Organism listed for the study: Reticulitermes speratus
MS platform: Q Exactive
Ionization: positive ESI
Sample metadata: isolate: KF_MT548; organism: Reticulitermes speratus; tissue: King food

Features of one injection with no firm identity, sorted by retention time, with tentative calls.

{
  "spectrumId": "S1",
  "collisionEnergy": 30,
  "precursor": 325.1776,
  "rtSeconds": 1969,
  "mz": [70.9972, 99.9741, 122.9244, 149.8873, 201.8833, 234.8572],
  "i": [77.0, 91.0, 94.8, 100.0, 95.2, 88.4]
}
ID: Ion formula C16H30KO4+; adduct and structure open. This ion alone may not settle the call. Some main peaks are unassigned, so the spectrum may be mixed.

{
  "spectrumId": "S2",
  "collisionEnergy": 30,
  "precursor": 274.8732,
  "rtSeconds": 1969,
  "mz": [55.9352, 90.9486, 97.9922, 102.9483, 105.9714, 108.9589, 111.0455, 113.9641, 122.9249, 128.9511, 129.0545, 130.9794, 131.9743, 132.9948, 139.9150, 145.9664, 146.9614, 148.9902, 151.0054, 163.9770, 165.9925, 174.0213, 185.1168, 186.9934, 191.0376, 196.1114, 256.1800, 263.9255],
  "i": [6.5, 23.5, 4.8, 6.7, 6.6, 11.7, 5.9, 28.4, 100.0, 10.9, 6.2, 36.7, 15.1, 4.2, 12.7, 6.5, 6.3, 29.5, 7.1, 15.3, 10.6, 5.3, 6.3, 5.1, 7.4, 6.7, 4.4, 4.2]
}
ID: Reads as inorganic or metal-containing ion. The spectrum may be mixed.

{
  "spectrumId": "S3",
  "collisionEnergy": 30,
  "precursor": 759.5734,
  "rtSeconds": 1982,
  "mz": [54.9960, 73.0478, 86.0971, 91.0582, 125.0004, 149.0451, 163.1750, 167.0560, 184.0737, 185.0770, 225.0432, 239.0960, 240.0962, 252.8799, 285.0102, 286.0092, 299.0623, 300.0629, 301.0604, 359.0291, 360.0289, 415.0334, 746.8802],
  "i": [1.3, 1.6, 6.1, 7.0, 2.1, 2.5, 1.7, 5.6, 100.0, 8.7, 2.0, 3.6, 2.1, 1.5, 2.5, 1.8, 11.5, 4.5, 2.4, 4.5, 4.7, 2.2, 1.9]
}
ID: Probably PC 34:2, C42H80NO8P, as [M+H]+. The selected precursor is its M+1 isotope peak. The spectrum may be mixed.

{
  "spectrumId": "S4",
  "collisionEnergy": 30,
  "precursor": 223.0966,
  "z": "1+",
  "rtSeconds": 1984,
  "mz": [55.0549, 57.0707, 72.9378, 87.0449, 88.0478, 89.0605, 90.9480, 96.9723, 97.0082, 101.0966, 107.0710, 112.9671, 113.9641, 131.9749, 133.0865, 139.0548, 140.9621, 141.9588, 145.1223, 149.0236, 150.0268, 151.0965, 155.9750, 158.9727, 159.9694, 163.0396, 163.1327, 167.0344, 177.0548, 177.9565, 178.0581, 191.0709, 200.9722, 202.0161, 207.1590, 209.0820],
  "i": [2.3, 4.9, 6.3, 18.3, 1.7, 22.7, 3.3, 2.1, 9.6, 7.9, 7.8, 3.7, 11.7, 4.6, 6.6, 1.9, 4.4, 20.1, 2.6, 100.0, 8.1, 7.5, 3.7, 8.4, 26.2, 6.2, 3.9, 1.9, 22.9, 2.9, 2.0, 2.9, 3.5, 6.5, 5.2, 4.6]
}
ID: [M+H]+ of C12H14O4; probably Diethyl phthalate, CCOC(=O)c1ccccc1C(=O)OCC or a near isomer. Class: Benzene and substituted derivatives.
Structure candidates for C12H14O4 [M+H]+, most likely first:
- 44% Diethyl phthalate, CCOC(=O)c1ccccc1C(=O)OCC
- 56% none of these
Peaks:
- 57.0707 C4H9+
- 87.0449 C4H7O2+
- 89.0605 C4H9O2+
- 107.0710 C4H11O3+
- 149.0236 C8H5O3+ (C4H10O lost)
- 163.0396 C9H7O3+ (C3H8O lost)
- 177.0548 C10H9O3+ (C2H6O lost)
- 209.0820 C11H13O4+ (CH2 lost)

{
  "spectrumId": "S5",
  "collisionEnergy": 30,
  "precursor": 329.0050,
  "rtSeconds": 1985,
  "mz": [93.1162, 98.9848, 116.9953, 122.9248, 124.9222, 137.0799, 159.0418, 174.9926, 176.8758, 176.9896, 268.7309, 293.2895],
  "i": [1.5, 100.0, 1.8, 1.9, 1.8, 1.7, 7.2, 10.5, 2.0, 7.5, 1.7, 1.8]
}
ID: Tentative formulas, best first: C7H11ClN4O7P+ 0.11; C6H11N4O8P2+ 0.10.

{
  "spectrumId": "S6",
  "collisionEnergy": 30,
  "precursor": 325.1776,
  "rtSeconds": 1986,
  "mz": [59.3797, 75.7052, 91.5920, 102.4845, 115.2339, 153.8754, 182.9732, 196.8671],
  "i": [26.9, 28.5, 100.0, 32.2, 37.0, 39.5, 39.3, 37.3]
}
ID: Ion formula C16H30KO4+; adduct and structure open. This ion alone may not settle the call. Some main peaks are unassigned, so the spectrum may be mixed.

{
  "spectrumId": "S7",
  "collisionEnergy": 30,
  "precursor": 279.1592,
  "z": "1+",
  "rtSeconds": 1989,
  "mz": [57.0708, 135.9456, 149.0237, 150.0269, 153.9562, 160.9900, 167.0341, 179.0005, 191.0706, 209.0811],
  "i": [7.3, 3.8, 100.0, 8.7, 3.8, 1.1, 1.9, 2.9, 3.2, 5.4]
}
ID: Tentatively Dibutyl phthalate, CCCCOC(=O)c1ccccc1C(=O)OCCCC or a related isomer (C16H22O4, [M+H]+). Class: Benzene and substituted derivatives.
Structure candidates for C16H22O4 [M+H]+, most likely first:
- 55% Dibutyl phthalate, CCCCOC(=O)c1ccccc1C(=O)OCCCC
- 11% Diisobutyl phthalate, CC(C)COC(=O)c1ccccc1C(=O)OCC(C)C
- 34% none of these
Peaks:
- 57.0708 C4H9+
- 149.0237 C8H5O3+
- 209.0811 C11H13O4+ (C5H10 lost)

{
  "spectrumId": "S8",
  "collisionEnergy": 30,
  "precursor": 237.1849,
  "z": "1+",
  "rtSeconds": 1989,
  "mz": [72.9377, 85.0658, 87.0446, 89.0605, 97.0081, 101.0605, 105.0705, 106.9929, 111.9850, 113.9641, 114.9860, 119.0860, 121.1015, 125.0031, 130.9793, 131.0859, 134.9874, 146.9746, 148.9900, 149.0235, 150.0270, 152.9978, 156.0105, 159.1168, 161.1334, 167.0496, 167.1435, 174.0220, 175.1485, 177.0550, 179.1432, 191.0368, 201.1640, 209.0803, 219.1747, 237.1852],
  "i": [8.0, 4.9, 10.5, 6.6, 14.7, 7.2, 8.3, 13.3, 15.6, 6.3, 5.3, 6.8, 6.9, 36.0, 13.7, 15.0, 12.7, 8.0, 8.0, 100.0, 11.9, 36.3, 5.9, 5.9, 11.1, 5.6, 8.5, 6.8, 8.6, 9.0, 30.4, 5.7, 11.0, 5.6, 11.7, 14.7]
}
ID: Ion formula C15H25O2+; adduct and structure open. A better scan would help confirm this. Some main peaks are unassigned, so the spectrum may be mixed.

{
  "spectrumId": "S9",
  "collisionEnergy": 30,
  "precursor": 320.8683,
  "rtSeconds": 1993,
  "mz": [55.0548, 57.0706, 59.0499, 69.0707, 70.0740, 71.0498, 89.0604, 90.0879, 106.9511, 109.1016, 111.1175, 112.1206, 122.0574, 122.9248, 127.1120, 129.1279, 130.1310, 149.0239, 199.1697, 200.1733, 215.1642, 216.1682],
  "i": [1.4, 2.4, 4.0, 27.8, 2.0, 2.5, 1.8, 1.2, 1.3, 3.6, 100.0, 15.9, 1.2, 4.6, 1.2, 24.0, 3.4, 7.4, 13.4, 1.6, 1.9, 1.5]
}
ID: No confident match or formula. The spectrum may be mixed.

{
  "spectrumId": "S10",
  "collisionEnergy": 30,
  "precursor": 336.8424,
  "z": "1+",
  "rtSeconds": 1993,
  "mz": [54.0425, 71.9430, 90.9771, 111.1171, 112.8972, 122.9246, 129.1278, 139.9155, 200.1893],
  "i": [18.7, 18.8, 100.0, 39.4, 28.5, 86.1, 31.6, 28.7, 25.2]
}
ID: Reads as inorganic or metal-containing ion.

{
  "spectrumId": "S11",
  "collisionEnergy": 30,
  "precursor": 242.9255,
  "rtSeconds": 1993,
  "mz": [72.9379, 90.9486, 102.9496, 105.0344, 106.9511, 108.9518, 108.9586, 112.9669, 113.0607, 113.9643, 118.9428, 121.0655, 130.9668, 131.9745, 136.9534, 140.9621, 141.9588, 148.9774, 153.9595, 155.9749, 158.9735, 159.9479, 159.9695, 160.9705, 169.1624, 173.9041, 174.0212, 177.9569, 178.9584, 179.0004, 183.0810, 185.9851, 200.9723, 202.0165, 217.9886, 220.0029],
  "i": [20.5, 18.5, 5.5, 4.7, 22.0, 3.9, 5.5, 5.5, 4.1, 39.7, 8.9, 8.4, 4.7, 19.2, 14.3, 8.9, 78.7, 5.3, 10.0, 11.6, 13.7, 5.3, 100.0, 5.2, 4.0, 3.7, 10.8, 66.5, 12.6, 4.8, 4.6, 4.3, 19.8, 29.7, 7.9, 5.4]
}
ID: Reads as inorganic or metal-containing ion. The spectrum may be mixed.

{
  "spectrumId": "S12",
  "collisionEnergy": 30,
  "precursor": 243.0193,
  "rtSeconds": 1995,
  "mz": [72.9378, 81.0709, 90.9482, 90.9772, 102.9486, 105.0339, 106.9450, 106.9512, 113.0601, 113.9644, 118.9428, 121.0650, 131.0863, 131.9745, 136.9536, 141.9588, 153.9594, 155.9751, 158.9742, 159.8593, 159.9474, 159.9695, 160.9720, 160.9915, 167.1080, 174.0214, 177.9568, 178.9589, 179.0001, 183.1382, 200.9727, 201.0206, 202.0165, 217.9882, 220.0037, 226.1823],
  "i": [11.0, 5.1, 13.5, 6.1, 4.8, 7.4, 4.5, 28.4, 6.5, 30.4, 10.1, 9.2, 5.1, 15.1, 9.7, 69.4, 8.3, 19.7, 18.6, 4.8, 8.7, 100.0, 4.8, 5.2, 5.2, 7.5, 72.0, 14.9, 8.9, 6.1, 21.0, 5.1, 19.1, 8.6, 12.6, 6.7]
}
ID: Reads as inorganic or metal-containing ion. The spectrum may be mixed.

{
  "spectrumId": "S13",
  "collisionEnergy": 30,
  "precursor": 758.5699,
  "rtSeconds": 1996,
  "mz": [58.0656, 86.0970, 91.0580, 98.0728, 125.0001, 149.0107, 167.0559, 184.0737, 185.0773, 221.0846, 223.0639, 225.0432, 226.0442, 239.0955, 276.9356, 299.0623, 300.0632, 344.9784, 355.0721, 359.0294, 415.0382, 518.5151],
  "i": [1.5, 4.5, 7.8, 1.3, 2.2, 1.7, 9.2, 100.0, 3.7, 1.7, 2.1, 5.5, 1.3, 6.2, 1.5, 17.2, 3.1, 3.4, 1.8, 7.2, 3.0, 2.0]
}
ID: Ion C42H81NO8P+, likely [M+H]+ of C42H80NO8P; structure open. Class: Glycerophospholipids. The spectrum may be mixed.
Peaks:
- 86.0970 C5H12N+
- 184.0737 C5H15NO4P+

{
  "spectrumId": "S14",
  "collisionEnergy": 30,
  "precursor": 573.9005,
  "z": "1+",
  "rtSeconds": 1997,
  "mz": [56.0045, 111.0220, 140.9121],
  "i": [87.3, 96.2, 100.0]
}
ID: Reads as inorganic or metal-containing ion. A better scan would help confirm this.

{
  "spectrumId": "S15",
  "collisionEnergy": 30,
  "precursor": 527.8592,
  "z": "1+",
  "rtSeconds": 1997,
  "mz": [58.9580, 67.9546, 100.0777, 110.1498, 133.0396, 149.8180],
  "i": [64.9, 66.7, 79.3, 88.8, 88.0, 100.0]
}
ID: Reads as inorganic or metal-containing ion. A better scan would help confirm this.
